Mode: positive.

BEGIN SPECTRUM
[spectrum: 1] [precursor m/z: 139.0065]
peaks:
98.9760 ... 9999 [H3O4S+], 116.9876 ... 1742, 139.0068 ... 3415 [precursor]
END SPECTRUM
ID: Ion formula probably C3H7O4S+. Confidence 0.64. It comes off at 82 s.
Structure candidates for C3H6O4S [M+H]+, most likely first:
1,3,2-dioxathiane 2,2-dioxide, O=S1(=O)OCCCO1 6%
2-oxopropane-1-sulfonic acid, CC(=O)CS(=O)(=O)O 5%
not listed 89%

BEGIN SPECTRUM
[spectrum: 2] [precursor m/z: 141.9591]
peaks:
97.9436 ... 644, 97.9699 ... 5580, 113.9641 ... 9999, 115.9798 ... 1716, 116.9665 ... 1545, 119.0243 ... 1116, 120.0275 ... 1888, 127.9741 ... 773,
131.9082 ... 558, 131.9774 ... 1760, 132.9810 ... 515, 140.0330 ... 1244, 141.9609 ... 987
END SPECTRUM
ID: Likely inorganic or metal-containing ion. Confidence 0.80. It comes off at 95 s.

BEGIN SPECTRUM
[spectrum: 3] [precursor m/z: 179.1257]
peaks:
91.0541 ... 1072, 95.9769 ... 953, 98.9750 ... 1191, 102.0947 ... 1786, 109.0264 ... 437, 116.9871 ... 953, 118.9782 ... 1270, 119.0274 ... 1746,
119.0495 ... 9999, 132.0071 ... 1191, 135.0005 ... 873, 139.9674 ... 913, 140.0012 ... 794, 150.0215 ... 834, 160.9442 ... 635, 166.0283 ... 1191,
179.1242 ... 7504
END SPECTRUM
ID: Ion formula probably C11H16NO+. What was isolated is the M+1 isotope of that ion. Confidence 0.71. It comes off at 99 s.

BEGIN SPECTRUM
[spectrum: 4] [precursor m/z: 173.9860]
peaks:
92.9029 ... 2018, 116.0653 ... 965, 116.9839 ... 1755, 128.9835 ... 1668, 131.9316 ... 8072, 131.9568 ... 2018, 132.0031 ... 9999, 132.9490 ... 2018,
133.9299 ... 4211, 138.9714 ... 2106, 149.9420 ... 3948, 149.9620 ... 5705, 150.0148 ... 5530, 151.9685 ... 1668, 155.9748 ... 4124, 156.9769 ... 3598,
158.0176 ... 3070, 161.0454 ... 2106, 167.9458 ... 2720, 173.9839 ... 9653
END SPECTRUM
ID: Ion formula probably C5H4NO4S+. This scan alone may not settle the call. Much of the strong signal is not assigned to this ion. It comes off at 170 s.

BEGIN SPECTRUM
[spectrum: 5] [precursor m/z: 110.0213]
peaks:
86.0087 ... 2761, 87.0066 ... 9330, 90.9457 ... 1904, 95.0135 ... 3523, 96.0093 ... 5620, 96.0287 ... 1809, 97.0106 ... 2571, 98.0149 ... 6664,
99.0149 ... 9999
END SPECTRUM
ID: Not annotated. It comes off at 209 s.

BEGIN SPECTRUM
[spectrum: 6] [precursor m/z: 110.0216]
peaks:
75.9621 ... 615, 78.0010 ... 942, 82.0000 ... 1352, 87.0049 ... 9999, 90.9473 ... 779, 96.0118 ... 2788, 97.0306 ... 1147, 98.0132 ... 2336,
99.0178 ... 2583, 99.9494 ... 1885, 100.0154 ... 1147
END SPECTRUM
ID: Likely magnesium adduct ion: MgC2H7O2Na+. Confidence 0.81. It comes off at 314 s.

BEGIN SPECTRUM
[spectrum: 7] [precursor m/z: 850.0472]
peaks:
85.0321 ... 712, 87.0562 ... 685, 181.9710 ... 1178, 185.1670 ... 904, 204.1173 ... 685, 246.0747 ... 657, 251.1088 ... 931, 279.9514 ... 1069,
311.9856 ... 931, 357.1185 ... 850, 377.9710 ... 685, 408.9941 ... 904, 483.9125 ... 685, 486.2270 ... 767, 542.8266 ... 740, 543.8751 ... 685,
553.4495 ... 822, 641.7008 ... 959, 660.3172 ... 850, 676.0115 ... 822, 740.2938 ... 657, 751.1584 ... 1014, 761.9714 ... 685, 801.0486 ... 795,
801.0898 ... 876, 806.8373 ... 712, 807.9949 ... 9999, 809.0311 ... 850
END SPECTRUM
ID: Neutral losses: C3H6 to 807.9949. It comes off at 347 s.

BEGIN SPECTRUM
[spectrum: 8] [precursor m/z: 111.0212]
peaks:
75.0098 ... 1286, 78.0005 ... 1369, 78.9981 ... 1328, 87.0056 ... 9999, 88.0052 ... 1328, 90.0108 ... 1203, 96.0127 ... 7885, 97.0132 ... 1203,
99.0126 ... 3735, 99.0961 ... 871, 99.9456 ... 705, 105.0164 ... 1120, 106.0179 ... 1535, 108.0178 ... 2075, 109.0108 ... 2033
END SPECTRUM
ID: Unassigned. It comes off at 358 s.

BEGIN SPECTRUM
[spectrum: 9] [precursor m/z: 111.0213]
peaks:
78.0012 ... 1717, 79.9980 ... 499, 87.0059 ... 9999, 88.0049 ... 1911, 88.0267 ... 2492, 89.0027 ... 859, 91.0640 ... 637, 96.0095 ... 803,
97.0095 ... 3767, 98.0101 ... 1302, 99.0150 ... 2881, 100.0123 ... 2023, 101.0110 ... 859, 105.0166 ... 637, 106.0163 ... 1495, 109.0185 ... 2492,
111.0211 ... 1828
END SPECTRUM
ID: Unknown. It comes off at 412 s.

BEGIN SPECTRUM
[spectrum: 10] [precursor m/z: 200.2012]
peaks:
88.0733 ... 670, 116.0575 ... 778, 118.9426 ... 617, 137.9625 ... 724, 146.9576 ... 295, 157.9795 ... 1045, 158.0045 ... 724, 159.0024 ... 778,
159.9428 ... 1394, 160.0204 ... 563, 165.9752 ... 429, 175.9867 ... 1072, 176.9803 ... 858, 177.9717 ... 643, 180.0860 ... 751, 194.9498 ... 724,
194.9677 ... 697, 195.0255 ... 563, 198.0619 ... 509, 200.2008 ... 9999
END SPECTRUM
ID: Ion formula probably C12H26NO+. The call may need more than this one scan. It comes off at 423 s.

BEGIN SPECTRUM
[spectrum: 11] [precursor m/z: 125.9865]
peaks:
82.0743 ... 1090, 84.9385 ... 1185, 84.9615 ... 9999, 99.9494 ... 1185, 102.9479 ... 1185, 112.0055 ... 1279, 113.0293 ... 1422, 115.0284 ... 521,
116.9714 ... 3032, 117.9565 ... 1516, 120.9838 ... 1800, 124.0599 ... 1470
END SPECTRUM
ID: Likely inorganic or metal-containing ion. Confidence 0.80. It comes off at 437 s.

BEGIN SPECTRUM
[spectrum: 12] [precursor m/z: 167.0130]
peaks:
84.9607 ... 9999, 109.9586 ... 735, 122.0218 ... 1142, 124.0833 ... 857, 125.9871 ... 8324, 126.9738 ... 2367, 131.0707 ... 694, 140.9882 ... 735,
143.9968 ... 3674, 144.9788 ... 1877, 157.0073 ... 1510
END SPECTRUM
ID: Likely inorganic or metal-containing ion. This scan alone may not settle the call. Confidence 0.73. It comes off at 453 s.

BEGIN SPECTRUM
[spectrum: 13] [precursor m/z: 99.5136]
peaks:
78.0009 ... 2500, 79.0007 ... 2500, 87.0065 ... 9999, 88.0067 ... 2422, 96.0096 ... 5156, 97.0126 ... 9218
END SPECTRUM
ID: Unassigned. It comes off at 534 s.

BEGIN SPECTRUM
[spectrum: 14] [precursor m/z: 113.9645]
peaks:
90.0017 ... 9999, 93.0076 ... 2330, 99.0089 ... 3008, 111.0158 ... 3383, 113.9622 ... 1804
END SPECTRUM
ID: Likely inorganic or metal-containing ion. This scan alone may not settle the call. Confidence 0.75. It comes off at 593 s.

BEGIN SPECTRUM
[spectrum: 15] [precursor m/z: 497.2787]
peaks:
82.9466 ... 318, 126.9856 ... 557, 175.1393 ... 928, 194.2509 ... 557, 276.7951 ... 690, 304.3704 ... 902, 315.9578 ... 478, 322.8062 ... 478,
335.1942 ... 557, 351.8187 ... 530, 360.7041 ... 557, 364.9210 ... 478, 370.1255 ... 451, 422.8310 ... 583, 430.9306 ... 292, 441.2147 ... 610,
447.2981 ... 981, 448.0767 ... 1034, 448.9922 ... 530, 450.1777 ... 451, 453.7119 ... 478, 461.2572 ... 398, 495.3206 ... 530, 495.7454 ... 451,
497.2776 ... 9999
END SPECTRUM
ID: Ion formula probably C28H43NaO4P+. Another ion of the same compound would help confirm this. It comes off at 608 s.

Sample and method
MS platform: maXis
Run type: blank
Project: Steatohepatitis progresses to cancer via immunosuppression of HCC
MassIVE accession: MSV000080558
